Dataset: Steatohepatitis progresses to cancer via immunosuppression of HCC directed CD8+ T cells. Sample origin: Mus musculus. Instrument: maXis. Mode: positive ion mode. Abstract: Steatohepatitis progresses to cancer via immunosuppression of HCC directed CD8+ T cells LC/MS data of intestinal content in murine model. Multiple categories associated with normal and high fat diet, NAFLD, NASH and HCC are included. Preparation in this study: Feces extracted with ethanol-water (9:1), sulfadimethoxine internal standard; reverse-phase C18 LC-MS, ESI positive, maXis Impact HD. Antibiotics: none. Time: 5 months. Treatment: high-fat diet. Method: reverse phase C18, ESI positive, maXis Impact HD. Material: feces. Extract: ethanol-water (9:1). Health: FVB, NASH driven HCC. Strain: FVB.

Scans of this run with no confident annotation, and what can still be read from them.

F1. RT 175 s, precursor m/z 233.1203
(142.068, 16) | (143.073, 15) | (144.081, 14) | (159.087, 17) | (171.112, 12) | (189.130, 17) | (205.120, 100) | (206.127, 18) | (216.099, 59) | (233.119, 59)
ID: Neutral losses: CO2 to 189.130.

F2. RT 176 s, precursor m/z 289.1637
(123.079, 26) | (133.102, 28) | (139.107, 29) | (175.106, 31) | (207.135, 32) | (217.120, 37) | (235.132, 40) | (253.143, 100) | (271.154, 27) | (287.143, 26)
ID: Neutral losses: H2O to 271.154, 2 H2O to 253.143, 3 H2O to 235.132. Fragments with one fitting formula: 133.102 C10H13+. Formula candidates: C15H21N4O2+ (score 0.24, explains 59%).

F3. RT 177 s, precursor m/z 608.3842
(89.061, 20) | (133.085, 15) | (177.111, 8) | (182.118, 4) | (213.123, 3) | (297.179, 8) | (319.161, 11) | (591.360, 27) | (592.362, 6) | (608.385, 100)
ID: Best ion formula, uncertain: C26H58NO14+.
Peak assignments: 608.385 precursor; 591.360 C26H55O14+ loss of NH3; 182.118 C10H16NO2+; 177.111 C8H17O4+; 133.085 C6H13O3+; 89.061 C4H9O2+

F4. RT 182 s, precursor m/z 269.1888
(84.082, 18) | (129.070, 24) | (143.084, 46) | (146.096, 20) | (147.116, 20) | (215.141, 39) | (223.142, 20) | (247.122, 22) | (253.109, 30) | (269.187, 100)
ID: Fragments with one fitting formula: 147.116 C11H15+, 129.070 C10H9+.

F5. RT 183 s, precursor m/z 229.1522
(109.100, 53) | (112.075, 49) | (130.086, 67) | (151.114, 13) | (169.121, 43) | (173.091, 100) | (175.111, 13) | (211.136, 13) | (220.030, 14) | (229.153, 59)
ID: Best ion formula, uncertain: C11H21N2O3+. The call may need more than this one scan.
Peak assignments: 229.153 precursor; 173.091 C7H13N2O3+ loss of C4H8; 169.121 C10H17O2+ loss of CH4N2O; 130.086 C6H12NO2+ loss of C5H9NO; 112.075 C6H10NO+; 109.100 C8H13+

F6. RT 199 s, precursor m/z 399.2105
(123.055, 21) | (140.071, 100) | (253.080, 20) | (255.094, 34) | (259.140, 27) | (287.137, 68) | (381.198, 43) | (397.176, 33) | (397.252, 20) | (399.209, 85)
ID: Fragments with one fitting formula: 140.071 C7H10NO2+.

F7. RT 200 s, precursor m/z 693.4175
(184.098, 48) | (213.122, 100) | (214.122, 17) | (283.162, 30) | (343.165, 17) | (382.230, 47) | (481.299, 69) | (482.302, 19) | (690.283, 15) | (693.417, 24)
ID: Unassigned.

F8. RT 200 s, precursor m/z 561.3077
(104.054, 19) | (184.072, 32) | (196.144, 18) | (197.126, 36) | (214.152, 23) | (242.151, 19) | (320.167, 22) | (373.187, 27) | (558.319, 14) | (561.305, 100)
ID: Unassigned.

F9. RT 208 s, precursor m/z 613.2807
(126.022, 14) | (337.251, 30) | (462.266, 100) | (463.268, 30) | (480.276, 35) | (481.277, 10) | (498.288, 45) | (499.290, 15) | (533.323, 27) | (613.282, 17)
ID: Tentatively 3-Sulfocholyltaurine, CC(CCC(=O)NCCS(=O)(=O)O)C1CCC2C3C(O)CC4CC(OS(=O)(=O)O)CCC4(C)C3CC(O)C12C or a related isomer (C26H45NO10S2, [M+NH4]+).
Structure candidates for C26H45NO10S2 [M+NH4]+, most likely first: 3-Sulfocholyltaurine, CC(CCC(=O)NCCS(=O)(=O)O)C1CCC2C3C(O)CC4CC(OS(=O)(=O)O)CCC4(C)C3CC(O)C12C 0.24; CC(CCC(=O)NCCS(=O)(=O)O)C1CCC2C3C(OS(=O)(=O)O)CC4CC(O)CCC4(C)C3CC(O)C12C 0.10; CC(CCC(=O)NCCS(=O)(=O)O)C1CCC2C3C(OS(=O)(=O)O)C(O)C4CC(O)CCC4(C)C3CCC12C 0.04; not listed 0.62
Peak assignments: 613.282 precursor; 533.323 C26H49N2O7S+ loss of SO3; 498.288 C23H48NO6S2+; 126.022 C2H8NO3S+

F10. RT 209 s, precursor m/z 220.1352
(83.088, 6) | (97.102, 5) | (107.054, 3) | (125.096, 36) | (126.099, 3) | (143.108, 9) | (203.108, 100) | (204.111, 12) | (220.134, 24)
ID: Best ion formula, uncertain: C10H22NO2S+. The call may need more than this one scan.
Peak assignments: 220.134 precursor; 203.108 C10H19O2S+ loss of NH3; 125.096 C8H13O+ loss of C2H9NOS; 97.102 C7H13+

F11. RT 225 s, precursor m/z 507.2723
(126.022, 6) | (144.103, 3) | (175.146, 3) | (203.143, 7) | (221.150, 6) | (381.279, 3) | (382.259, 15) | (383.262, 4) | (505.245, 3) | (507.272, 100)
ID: Best ion formula, uncertain: C23H43N2O8S+.
Peak assignments: 507.272 precursor; 221.150 C9H21N2O4+; 203.143 C14H19O+; 175.146 C13H19+; 126.022 C2H8NO3S+

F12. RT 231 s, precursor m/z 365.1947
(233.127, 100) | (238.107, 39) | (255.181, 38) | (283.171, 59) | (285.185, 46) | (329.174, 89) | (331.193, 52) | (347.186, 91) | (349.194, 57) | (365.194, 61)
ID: Likely formula C20H28O6 ([M+H]+, ion C20H29O6+).

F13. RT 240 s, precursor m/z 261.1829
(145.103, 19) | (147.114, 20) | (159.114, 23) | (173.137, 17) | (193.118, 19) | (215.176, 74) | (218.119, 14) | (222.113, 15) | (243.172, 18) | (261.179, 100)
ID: Neutral losses: H2O to 243.172.

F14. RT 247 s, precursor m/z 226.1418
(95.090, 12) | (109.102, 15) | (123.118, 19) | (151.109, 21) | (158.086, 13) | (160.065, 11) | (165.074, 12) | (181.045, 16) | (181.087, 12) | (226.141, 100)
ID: Best ion formula, uncertain: C12H20NO3+.

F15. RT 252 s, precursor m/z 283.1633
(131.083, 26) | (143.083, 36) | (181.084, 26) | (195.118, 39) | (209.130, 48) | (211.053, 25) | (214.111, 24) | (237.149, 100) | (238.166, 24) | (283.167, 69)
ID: Not annotated.

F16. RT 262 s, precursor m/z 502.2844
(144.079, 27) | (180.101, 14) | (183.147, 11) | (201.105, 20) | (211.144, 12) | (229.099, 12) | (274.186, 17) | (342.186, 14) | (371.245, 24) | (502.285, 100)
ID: Best ion formula, uncertain: C26H40N5O3S+. A better scan would help confirm this.
Peak assignments: 502.285 precursor; 274.186 C11H24N5O3+; 211.144 C11H19N2O2+; 201.105 C9H17N2OS+; 180.101 C10H14NO2+; 144.079 C10H10N+

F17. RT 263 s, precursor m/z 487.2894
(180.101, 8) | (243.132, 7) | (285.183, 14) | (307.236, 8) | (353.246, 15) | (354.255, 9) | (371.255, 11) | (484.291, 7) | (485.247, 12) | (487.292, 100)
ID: No annotation.

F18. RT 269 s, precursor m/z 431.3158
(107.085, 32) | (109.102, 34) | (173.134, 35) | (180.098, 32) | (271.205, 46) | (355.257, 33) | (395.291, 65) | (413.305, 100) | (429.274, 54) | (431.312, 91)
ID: Best ion formula, uncertain: C27H43O4+.

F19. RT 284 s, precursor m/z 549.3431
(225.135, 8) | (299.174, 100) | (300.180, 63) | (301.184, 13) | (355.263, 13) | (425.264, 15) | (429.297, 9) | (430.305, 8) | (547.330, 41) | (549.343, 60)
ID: Formula candidates: C29H49N4O4S+ (score 0.08, explains 91%).

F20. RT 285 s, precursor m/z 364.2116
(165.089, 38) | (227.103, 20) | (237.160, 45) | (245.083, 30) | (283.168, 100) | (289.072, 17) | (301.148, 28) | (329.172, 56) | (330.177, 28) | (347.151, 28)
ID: Best ion formula, uncertain: C20H30NO5+. Much of the strong signal is not assigned to this ion.

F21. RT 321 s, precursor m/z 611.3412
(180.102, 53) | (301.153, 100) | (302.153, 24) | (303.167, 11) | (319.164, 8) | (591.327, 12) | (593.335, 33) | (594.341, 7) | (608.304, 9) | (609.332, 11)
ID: Best ion formula, uncertain: C33H47N4O7+. The call may need more than this one scan.
Peak assignments: 593.335 C33H45N4O6+ loss of H2O; 319.164 C17H23N2O4+; 302.153 C21H20NO+; 301.153 C17H21N2O3+; 180.102 C10H14NO2+

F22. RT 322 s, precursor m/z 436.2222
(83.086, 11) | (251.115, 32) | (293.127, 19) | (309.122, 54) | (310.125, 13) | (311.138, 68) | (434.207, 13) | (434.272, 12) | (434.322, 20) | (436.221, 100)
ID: Fragments with one fitting formula: 83.086 C6H11+.

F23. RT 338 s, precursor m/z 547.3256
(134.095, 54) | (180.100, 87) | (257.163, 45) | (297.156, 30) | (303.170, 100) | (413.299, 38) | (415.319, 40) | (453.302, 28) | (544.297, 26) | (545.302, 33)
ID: No annotation.

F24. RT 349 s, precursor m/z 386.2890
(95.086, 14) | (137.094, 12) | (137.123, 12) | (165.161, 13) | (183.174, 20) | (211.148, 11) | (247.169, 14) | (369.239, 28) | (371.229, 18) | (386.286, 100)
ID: Best ion formula, uncertain: C21H40NO5+. A better scan would help confirm this.

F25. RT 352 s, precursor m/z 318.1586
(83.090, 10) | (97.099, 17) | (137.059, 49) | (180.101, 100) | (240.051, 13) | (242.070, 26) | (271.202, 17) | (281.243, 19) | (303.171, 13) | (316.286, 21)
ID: Not annotated.

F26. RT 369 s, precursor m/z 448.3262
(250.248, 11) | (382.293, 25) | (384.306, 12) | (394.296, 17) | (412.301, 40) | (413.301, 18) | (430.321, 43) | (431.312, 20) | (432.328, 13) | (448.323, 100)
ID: Neutral losses: 3 H2O to 394.296.

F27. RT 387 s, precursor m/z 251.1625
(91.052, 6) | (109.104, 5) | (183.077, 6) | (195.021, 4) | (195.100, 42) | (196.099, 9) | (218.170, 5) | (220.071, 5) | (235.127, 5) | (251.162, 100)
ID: Best ion formula, uncertain: C15H23O3+.

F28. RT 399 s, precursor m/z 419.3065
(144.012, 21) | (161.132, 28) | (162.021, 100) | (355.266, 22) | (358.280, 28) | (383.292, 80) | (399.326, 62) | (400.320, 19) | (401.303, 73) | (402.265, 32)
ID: Fragments with one fitting formula: 161.132 C12H17+.

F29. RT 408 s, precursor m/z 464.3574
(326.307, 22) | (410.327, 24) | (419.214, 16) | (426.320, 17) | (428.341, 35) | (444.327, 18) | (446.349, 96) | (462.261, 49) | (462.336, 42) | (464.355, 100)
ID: Neutral losses: H2O to 446.349, 3 H2O to 410.327.

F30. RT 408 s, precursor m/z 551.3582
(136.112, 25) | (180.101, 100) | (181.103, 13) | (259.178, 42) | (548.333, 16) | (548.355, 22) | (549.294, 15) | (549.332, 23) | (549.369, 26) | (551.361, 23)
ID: Fragments with one fitting formula: 136.112 C9H14N+.
